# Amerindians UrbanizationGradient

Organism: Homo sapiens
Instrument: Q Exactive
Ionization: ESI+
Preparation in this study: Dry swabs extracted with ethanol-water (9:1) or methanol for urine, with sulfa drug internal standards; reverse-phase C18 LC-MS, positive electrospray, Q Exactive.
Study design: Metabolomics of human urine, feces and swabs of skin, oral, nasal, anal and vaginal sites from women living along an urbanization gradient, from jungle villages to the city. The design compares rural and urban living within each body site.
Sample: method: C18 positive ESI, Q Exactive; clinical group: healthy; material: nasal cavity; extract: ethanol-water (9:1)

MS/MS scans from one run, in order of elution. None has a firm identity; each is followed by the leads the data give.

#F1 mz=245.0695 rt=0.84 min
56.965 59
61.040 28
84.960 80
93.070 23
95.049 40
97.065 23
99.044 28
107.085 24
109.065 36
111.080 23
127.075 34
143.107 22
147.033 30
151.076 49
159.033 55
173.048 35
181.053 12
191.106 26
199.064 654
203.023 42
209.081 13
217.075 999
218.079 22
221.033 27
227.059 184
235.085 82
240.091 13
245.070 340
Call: Reads as metal adduct ion. Estimated probability 0.85.

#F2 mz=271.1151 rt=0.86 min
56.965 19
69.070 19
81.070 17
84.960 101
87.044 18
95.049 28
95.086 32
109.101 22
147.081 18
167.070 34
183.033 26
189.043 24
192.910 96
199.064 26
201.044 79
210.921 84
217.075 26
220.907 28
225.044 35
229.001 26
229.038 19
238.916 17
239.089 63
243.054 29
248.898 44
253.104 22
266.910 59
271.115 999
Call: Ion formula probably C11H20NaO6+. This scan alone may not settle the call.

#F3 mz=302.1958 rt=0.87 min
62.060 62 C2H8NO+
81.070 49 C6H9+
84.081 16
95.085 13
102.091 999 C5H12NO+
103.094 15
123.044 11
123.117 280 C9H15+
128.107 40
143.107 16
151.039 40
189.043 33
191.022 11
205.038 14
237.908 11
302.196 664 C15H28NO5+ (precursor)
Call: [M+H]+ of C15H27NO5; best candidate, uncertain: CC1(C)CC(OC(=O)CCC(=O)O)CC(C)(C)N1CCO. Estimated probability 0.65.
Candidates for C15H27NO5 [M+H]+, with the chance of each: CC1(C)CC(OC(=O)CCC(=O)O)CC(C)(C)N1CCO: 0.65; CC1(C)CC(O)CC(C)(C)N1CCOC(=O)CCC(=O)O: 0.05; CCON1C(C)(C)CC(OC(=O)CCC(=O)O)CC1(C)C: 0.04; CC(O)N1C(C)(C)CC(OC(=O)CCC(=O)O)CC1(C)C: 0.03; none of these: 0.23

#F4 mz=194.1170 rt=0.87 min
56.965 39
58.066 117 C3H8N+
69.070 45 C5H9+
81.070 37 C6H9+
89.060 44
93.070 23 C7H9+
95.049 61 C6H7O+
99.044 22 C5H7O2+
105.070 23 C8H9+
107.049 46 C7H7O+
107.085 48 C8H11+
109.041 42
109.065 22 C7H9O+
109.959 81
118.046 108
121.065 41 C8H9O+
135.044 481 C8H7O2+
135.080 79
141.970 38
142.978 37
147.081 21 C10H11O+
149.059 62 C9H9O2+
149.096 42 C10H13O+
165.055 52
170.973 97
176.107 39 C11H14NO+
177.091 38 C11H13O2+
194.117 999 C11H16NO2+ (precursor)
Call: C11H16NO2+; most likely C11H15NO2 as [M+H]+. No structure assigned. Estimated probability 0.81.

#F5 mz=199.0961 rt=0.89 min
71.049 184 C4H7O+
74.097 414
93.070 385 C7H9+
95.049 971 C6H7O+
97.065 176 C6H9O+
99.044 447 C5H7O2+
99.080 171 C6H11O+
107.086 213 C8H11+
109.065 242 C7H9O+
111.044 137 C6H7O2+
111.080 263 C7H11O+
118.046 165
121.065 275 C8H9O+
123.044 634 C7H7O2+
128.951 312
135.080 784
139.075 796 C8H11O2+
140.047 999 C7H8O3+•
141.055 143 C7H9O3+
146.961 223
149.023 203
153.091 388 C9H13O2+
155.070 267 C8H11O3+
158.961 160
163.075 430 C10H11O2+
181.050 145
181.086 472 C10H13O3+
199.095 226 C10H15O4+ (precursor)
Call: C10H15O4+; most likely C10H14O4 as [M+H]+. No structure assigned. This scan alone may not settle the call. Estimated probability 0.90.

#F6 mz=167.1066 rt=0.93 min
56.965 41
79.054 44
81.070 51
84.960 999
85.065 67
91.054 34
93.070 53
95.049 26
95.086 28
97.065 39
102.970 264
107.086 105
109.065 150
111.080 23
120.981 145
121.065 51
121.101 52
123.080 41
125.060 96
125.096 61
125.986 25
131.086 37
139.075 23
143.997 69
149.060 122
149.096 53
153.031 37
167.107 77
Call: C10H15O2+; most likely C10H14O2 as [M+H]+. No structure assigned. Some main peaks are unassigned, so the spectrum may be mixed.

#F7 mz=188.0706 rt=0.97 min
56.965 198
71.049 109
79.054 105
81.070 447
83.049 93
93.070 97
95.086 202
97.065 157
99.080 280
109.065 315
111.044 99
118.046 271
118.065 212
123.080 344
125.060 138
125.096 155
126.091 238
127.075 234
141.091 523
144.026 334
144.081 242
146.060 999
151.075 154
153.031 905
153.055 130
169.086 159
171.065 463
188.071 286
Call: Ion formula C11H10NO2+; adduct and structure open.

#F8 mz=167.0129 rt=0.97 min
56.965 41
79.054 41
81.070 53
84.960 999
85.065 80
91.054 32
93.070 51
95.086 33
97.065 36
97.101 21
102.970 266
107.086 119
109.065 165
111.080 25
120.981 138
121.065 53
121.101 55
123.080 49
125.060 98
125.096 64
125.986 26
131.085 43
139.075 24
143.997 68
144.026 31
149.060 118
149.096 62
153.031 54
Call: Reads as calcium adduct ion (CaC5H7N2O2+). This scan alone may not settle the call. Estimated probability 0.87.

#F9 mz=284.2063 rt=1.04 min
69.070 25
81.070 23
85.065 24
89.060 727 C4H9O2+
95.050 24
95.086 25
99.044 31
109.065 22
114.091 63
133.086 688
151.097 38
177.112 85
195.123 24
197.048 72
203.059 39
207.138 21
215.059 370
223.094 22
225.110 94
233.069 131
239.023 21
239.149 999 C10H23O6+
240.155 25
242.996 56
243.053 167
261.064 68
267.120 61
267.157 133
Call: C12H30NO6+; most likely C12H26O6 as [M+NH4]+. No structure assigned. Class: Organooxygen compounds. Estimated probability 0.86.
Candidates for C12H26O6 [M+NH4]+, with the chance of each: 3,6,9,12,15-Pentaoxaheptadecan-1-ol, CCOCCOCCOCCOCCOCCO: 0.30; none of these: 0.70

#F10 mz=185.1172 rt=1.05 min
79.054 101 C6H7+
81.070 124 C6H9+
84.960 999
85.065 363 C5H9O+
93.070 113 C7H9+
95.049 83 C6H7O+
95.086 104 C7H11+
97.065 141 C6H9O+
102.970 242
107.086 203 C8H11+
109.065 314 C7H9O+
111.080 200 C7H11O+
117.980 88
120.981 107
121.065 176 C8H9O+
121.101 110
123.080 94
125.060 747 C7H9O2+
125.096 136
131.086 81 C10H11+
139.075 170 C8H11O2+
141.054 74 C7H9O3+
143.997 223
149.060 122
149.096 106 C10H13O+
162.007 152
167.070 117
167.107 229 C10H15O2+
Call: C10H17O3+; most likely C10H16O3 as [M+H]+. No structure assigned. Estimated probability 0.85.

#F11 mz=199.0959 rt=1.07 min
74.097 209
79.054 58 C6H7+
93.070 176 C7H9+
95.049 541 C6H7O+
97.065 65 C6H9O+
99.044 67 C5H7O2+
99.081 103 C6H11O+
100.076 62
107.086 100 C8H11+
109.065 102 C7H9O+
111.080 96 C7H11O+
121.065 118 C8H9O+
123.044 232 C7H7O2+
125.003 89
127.075 61 C7H11O2+
128.951 200
135.080 289
135.945 65
139.075 133 C8H11O2+
140.047 999 C7H8O3+•
146.961 148
153.091 221 C9H13O2+
155.070 252 C8H11O3+
158.961 84
163.075 127 C10H11O2+
181.050 66
181.086 343 C10H13O3+
199.095 142 C10H15O4+ (precursor)
Call: Ion formula C10H15O4+; adduct and structure open. This scan alone may not settle the call. Estimated probability 0.97.

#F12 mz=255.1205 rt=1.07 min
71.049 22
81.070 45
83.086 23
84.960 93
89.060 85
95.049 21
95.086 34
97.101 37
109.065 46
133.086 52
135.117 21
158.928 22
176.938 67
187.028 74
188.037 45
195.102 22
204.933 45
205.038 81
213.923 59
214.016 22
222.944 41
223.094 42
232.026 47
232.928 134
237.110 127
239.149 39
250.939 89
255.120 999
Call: Ion formula probably C11H20NaO5+.

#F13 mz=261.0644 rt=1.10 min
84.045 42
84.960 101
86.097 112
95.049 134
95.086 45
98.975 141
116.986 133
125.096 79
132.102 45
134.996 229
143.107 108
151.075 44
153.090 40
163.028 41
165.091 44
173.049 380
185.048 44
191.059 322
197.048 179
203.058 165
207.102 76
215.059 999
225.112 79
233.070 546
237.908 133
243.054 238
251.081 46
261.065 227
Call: Reads as metal adduct ion. Estimated probability 0.63.

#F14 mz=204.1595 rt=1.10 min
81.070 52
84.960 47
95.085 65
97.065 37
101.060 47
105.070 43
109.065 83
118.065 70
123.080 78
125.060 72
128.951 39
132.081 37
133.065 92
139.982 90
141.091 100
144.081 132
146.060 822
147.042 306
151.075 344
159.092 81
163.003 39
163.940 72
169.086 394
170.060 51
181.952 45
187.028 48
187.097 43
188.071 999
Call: Ion formula probably C10H22NO3+. Some main peaks are unassigned, so the spectrum may be mixed.

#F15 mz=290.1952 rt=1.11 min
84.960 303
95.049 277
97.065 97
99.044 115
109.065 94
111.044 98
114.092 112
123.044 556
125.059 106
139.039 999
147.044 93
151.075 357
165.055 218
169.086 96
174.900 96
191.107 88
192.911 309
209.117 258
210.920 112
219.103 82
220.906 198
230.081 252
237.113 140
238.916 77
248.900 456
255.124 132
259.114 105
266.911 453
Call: Fragments with one fitting formula: 114.092 C6H12NO+, 97.065 C6H9O+. No confident formula. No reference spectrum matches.

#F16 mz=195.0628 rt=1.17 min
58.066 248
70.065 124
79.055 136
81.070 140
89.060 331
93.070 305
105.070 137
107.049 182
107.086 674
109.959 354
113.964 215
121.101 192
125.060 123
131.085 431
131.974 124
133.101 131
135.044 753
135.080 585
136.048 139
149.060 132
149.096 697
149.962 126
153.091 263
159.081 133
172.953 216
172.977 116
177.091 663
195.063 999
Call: Fragments with one fitting formula: 93.070 C7H9+, 89.060 C4H9O2+, 81.070 C6H9+, 79.055 C6H7+, 58.066 C3H8N+. Often a marker: 89.060 (polyethylene glycol unit); isomers are possible. No confident formula. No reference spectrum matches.

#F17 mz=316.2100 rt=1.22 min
51.025 22
84.960 56
85.065 36 C5H9O+
87.044 207 C4H7O2+
97.065 76 C6H9O+
99.044 55 C5H7O2+
102.092 78 C5H12NO+
104.107 58 C5H14NO+
105.049 29
107.085 33
123.117 129 C9H15+
141.091 310 C8H13O2+
147.079 29
159.066 178 C7H11O4+
176.092 217 C7H14NO4+
181.085 41
193.950 32
216.123 889 C10H18NO4+
232.928 78
316.212 999 C16H30NO5+ (precursor)
Call: C16H30NO5+; most likely C16H29NO5 as [M+H]+. No structure assigned. Estimated probability 0.71.
Candidates for C16H29NO5 [M+H]+, with the chance of each: COC(=O)CCC(=O)OCCN1C(C)(C)CC(O)CC1(C)C: 0.20; C=C(CC(=O)OC)OOCCN1C(C)(C)CC(O)CC1(C)C: 0.11; none of these: 0.69

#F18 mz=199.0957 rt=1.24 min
71.049 141 C4H7O+
74.097 504
83.049 116 C5H7O+
93.070 374 C7H9+
95.049 842 C6H7O+
97.065 186 C6H9O+
99.044 274 C5H7O2+
100.076 161
107.049 181 C7H7O+
107.085 165 C8H11+
109.065 134 C7H9O+
111.080 254 C7H11O+
121.065 262 C8H9O+
125.002 184
128.951 449
135.080 543
135.945 189
139.075 342 C8H11O2+
140.047 110 C7H8O3+•
146.961 345
153.091 375 C9H13O2+
153.957 123
158.003 112
158.961 130
163.076 315 C10H11O2+
176.983 145
181.086 999 C10H13O3+
199.095 380 C10H15O4+ (precursor)
Call: C10H15O4+; most likely C10H14O4 as [M+H]+. No structure assigned. Estimated probability 0.89.

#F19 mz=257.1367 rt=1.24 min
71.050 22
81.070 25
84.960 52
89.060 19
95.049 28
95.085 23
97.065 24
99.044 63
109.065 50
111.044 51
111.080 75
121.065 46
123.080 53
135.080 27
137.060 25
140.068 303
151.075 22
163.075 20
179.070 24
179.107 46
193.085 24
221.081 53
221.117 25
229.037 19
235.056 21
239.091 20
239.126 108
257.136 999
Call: Neutral losses: H2O to 239.126. Fragments with one fitting formula: 95.085 C7H11+, 89.060 C4H9O2+, 81.070 C6H9+, 71.050 C4H7O+. No confident formula. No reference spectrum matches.
